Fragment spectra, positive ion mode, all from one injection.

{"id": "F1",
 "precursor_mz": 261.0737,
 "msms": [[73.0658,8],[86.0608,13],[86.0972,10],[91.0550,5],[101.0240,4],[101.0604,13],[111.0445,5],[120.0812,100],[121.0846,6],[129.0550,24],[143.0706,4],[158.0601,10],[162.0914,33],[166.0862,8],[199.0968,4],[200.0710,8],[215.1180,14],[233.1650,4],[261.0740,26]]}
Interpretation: Low-mass fragments fit 129.0550 C6H9O3+, 101.0604 C5H9O2+, 91.0550 C7H7+, 86.0972 C5H12N+, 86.0608 C4H8NO+. tR 5.8 min.

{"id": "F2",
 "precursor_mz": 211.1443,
 "msms": [[55.0553,7,"C4H7+"],[56.9659,2],[69.0710,5,"C5H9+"],[70.0661,17,"C4H8N+"],[73.0658,8,"C4H9O+"],[81.0708,3,"C6H9+"],[83.0500,2,"C5H7O+"],[83.0864,4,"C6H11+"],[86.0972,39,"C5H12N+"],[87.1005,2],[88.0765,3,"C4H10NO+"],[95.0500,2,"C6H7O+"],[97.1020,9,"C7H13+"],[98.0607,8,"C5H8NO+"],[107.0860,2,"C8H11+"],[109.0653,12,"C7H9O+"],[113.0238,3],[113.0603,3,"C6H9O2+"],[114.0918,2,"C6H12NO+"],[125.0965,4,"C8H13O+"],[135.0808,2,"C9H11O+"],[141.0549,6],[147.0327,3],[165.0434,2],[166.1227,3,"C10H16NO+"],[171.1134,2,"C8H15N2O2+"],[183.1497,7,"C10H19N2O+"],[211.1444,100,"C11H19N2O2+ precursor"]]}
Interpretation: Likely Cyclo(proline-leucine), CC(C)CC1NC(=O)C2CCCN2C1=O or a close isomer (C11H18N2O2, [M+H]+). Class: Carboxylic acids and derivatives. tR 5.8 min.
Chance of each structure for C11H18N2O2 [M+H]+: Cyclo(proline-leucine), CC(C)CC1NC(=O)C2CCCN2C1=O (0.44) | something else (0.56)

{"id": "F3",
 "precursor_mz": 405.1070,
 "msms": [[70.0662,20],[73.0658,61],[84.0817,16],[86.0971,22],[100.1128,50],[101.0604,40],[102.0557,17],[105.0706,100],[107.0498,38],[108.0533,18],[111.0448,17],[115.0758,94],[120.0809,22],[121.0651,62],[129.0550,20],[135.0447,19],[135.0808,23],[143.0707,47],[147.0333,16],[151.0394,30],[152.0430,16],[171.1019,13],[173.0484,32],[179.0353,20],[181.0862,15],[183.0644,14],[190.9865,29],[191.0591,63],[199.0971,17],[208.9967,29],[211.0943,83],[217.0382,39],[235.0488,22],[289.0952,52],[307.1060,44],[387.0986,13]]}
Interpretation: Neutral losses: H2O to 387.0986. Low-mass fragments fit 135.0808 C9H11O+, 129.0550 C6H9O3+, 121.0651 C8H9O+, 120.0809 C8H10N+, 115.0758 C6H11O2+, 111.0448 C6H7O2+, 107.0498 C7H7O+, 105.0706 C8H9+, 102.0557 C4H8NO2+, 101.0604 C5H9O2+, 100.1128 C6H14N+, 86.0971 C5H12N+, 84.0817 C5H10N+. Possible markers: 120.0809 (phenylalanine immonium), 86.0971 (leucine or isoleucine immonium), 84.0817 (lysine or pipecolate immonium). tR 5.8 min.

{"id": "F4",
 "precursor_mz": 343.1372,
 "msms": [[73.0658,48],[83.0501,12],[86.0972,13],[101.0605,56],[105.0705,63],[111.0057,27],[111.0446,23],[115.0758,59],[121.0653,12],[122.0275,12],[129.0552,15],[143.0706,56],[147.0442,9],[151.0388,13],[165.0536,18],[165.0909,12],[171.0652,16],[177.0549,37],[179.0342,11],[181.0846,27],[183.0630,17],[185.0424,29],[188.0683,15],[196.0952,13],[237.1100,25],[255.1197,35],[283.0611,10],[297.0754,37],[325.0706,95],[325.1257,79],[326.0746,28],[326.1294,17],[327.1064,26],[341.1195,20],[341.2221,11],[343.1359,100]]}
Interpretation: Neutral losses: C6H10O5 to 181.0846. Low-mass fragments fit 129.0552 C6H9O3+, 121.0653 C8H9O+, 115.0758 C6H11O2+, 111.0446 C6H7O2+, 105.0705 C8H9+, 101.0605 C5H9O2+, 86.0972 C5H12N+, 83.0501 C5H7O+. tR 5.9 min.

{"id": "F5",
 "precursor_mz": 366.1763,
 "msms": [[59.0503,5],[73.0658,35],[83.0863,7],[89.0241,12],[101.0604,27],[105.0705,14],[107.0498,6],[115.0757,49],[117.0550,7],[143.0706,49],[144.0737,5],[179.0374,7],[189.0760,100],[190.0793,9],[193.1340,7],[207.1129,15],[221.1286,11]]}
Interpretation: Low-mass fragments fit 117.0550 C5H9O3+, 115.0757 C6H11O2+, 107.0498 C7H7O+, 105.0705 C8H9+, 101.0604 C5H9O2+, 89.0241 C3H5O3+, 83.0863 C6H11+, 73.0658 C4H9O+. tR 5.9 min.

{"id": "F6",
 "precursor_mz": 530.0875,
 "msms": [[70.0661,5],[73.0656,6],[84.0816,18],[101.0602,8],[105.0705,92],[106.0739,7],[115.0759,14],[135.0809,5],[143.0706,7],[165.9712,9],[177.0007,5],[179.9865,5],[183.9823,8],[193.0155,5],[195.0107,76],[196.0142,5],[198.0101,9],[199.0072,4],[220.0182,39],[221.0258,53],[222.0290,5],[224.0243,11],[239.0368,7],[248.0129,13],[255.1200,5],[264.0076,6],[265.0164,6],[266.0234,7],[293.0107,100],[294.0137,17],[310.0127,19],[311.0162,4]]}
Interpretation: Low-mass fragments fit 115.0759 C6H11O2+, 105.0705 C8H9+, 101.0602 C5H9O2+, 84.0816 C5H10N+, 73.0656 C4H9O+. Possible markers: 84.0816 (lysine or pipecolate immonium). tR 5.9 min.

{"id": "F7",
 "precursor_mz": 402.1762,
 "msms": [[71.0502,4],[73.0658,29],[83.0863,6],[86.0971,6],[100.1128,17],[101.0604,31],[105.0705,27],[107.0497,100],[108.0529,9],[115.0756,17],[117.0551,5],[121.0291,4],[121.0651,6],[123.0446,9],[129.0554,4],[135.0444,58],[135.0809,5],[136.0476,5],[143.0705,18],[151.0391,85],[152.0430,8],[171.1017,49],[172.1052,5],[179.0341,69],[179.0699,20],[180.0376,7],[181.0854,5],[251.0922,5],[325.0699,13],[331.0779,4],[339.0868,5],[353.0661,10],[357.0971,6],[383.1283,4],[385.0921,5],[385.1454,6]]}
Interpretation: Low-mass fragments fit 123.0446 C7H7O2+, 121.0651 C8H9O+, 115.0756 C6H11O2+, 107.0497 C7H7O+, 105.0705 C8H9+, 101.0604 C5H9O2+, 100.1128 C6H14N+, 86.0971 C5H12N+, 83.0863 C6H11+. tR 5.9 min.

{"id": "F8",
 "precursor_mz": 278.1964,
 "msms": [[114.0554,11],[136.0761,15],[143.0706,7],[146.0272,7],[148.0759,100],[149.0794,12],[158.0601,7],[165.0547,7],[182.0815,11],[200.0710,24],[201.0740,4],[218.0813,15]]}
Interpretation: Formula candidates: C13H28NO5+, score 0.22. tR 5.9 min.

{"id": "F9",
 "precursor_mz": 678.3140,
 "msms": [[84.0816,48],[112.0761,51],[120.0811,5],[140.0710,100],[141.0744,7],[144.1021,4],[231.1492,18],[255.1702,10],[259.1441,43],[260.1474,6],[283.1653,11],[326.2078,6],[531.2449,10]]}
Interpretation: Low-mass fragments fit 140.0710 C7H10NO2+, 120.0811 C8H10N+, 112.0761 C6H10NO+, 84.0816 C5H10N+. Possible markers: 84.0816 (lysine or pipecolate immonium). tR 5.9 min.

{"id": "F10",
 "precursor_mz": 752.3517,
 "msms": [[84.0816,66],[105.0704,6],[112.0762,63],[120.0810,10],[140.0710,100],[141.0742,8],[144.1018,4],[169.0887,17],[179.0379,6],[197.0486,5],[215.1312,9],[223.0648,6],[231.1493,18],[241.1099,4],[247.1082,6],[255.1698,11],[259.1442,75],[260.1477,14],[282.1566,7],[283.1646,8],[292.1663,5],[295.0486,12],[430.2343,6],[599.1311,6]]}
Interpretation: Low-mass fragments fit 140.0710 C7H10NO2+, 120.0810 C8H10N+, 112.0762 C6H10NO+, 105.0704 C8H9+, 84.0816 C5H10N+. Possible markers: 84.0816 (lysine or pipecolate immonium). tR 5.9 min.

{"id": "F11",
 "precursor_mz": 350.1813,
 "msms": [[73.0658,13,"C4H9O+"],[88.0402,100],[101.0605,7,"C5H9O2+"],[105.0705,15,"C8H9+"],[115.0757,14,"C6H11O2+"],[120.0812,15],[129.0551,5,"C6H9O3+"],[142.0867,10],[143.0706,20],[160.0970,28,"C7H14NO3+"],[166.0863,28,"C9H12NO2+"],[187.0967,4,"C9H15O4+"],[223.0580,7]]}
Interpretation: Ion formula probably C15H28NO8+. This scan alone may not settle the call. tR 5.9 min.

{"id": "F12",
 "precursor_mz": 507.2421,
 "msms": [[57.0345,4,"C3H5O+"],[73.0657,5,"C4H9O+"],[89.0428,15,"C4H9S+"],[101.0606,7,"C5H9O2+"],[105.0705,8,"C8H9+"],[115.0756,8,"C6H11O2+"],[117.0551,100,"C5H9O3+"],[118.0585,7],[120.0810,4],[135.0809,13,"C9H11O+"],[143.0706,5],[173.0960,8,"C12H13O+"],[179.0384,7,"C6H11O4S+"],[191.1071,17,"C12H15O2+"],[251.1273,7],[507.2421,23,"C27H39O7S+ precursor"]]}
Interpretation: Ion formula probably C27H39O7S+. tR 5.9 min.
Chance of each structure for C27H38O7S [M+H]+: CSCCCOCC(O)COc1ccc(C(C)(C)c2ccc(OCC(O)COC(C)=O)cc2)cc1 (in silico) (0.15) | something else (0.85)

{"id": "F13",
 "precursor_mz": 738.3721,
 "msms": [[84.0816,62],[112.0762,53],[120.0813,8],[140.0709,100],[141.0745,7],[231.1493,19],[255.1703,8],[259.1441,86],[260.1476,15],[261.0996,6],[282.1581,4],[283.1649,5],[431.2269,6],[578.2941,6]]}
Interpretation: Low-mass fragments fit 140.0709 C7H10NO2+, 120.0813 C8H10N+, 112.0762 C6H10NO+, 84.0816 C5H10N+. Possible markers: 84.0816 (lysine or pipecolate immonium). tR 5.9 min.

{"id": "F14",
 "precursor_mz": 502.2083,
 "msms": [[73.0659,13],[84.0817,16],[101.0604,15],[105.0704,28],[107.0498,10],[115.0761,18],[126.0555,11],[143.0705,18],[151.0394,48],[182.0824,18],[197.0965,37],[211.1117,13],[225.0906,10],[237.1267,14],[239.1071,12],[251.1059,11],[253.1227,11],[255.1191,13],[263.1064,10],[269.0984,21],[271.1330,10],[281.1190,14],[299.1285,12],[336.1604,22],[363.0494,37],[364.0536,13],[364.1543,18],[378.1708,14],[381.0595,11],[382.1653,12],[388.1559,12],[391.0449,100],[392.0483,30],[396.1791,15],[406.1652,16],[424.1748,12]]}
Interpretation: Low-mass fragments fit 126.0555 C6H8NO2+, 115.0761 C6H11O2+, 107.0498 C7H7O+, 105.0704 C8H9+, 101.0604 C5H9O2+, 84.0817 C5H10N+. Possible markers: 84.0817 (lysine or pipecolate immonium). tR 5.9 min.

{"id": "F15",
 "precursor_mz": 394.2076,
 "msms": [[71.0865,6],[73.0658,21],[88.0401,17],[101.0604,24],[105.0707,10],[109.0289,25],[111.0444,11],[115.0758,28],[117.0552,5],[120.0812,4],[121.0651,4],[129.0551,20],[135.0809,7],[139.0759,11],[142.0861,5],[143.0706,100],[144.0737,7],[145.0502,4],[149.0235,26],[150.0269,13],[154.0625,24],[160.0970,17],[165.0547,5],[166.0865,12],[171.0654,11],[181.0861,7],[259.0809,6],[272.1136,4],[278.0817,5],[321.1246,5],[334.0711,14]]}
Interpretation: Formula candidates: C17H32NO9+, score 0.58. Under C17H32NO9+: assigned ions: 181.0861 C10H13O3+, 171.0654 C8H11O4+, 166.0865 C9H12NO2+, 165.0547 C9H9O3+, 160.0970 C7H14NO3+, 149.0235 C8H5O3+, 145.0502 C6H9O4+, 139.0759 C8H11O2+, 135.0809 C9H11O+, 129.0551 C6H9O3+, 121.0651 C8H9O+, 117.0552 C5H9O3+, 115.0758 C6H11O2+, 111.0444 C6H7O2+, 109.0289 C6H5O2+, 105.0707 C8H9+, 101.0604 C5H9O2+, 73.0658 C4H9O+, 71.0865 C5H11+. tR 5.9 min.

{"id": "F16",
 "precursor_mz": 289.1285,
 "msms": [[69.0708,8,"C5H9+"],[71.0501,10,"C4H7O+"],[71.0866,10,"C5H11+"],[72.0454,15,"C3H6NO+"],[73.0658,62,"C4H9O+"],[85.0292,25,"C4H5O2+"],[86.0609,8,"C4H8NO+"],[86.0972,20,"C5H12N+"],[101.0604,62,"C5H9O2+"],[105.0705,54,"C8H9+"],[111.0445,19,"C6H7O2+"],[112.0761,9,"C6H10NO+"],[113.0601,31,"C6H9O2+"],[114.0554,30,"C5H8NO2+"],[115.0758,100,"C6H11O2+"],[116.0790,7],[128.1074,47],[129.0552,47,"C6H9O3+"],[131.0343,15],[132.0660,24,"C5H10NO3+"],[143.0706,62],[146.1177,43],[171.0656,9],[174.0764,12],[184.0760,8,"C12H10NO+"],[185.0812,35],[188.0713,11,"C11H10NO2+"],[202.1442,29],[212.0701,7],[216.1233,12],[218.0452,23],[226.1435,13],[230.0813,47,"C13H12NO3+"],[231.0837,7],[248.1494,24],[272.1493,8]]}
Interpretation: Ion formula probably C14H17N4O3+. This spectrum alone may not be enough to confirm it. tR 5.9 min.

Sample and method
Sample origin: Fusarium fujikuroi
Acquired on: Q Exactive
Study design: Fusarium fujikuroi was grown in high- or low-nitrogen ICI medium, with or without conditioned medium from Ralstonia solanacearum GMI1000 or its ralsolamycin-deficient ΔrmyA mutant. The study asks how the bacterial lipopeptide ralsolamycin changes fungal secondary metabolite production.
Material: culture extract
Treatment: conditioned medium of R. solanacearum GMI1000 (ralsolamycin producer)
Medium: high-nitrogen ICI medium (60 mM NH4NO3)
Title: Fusarium
MassIVE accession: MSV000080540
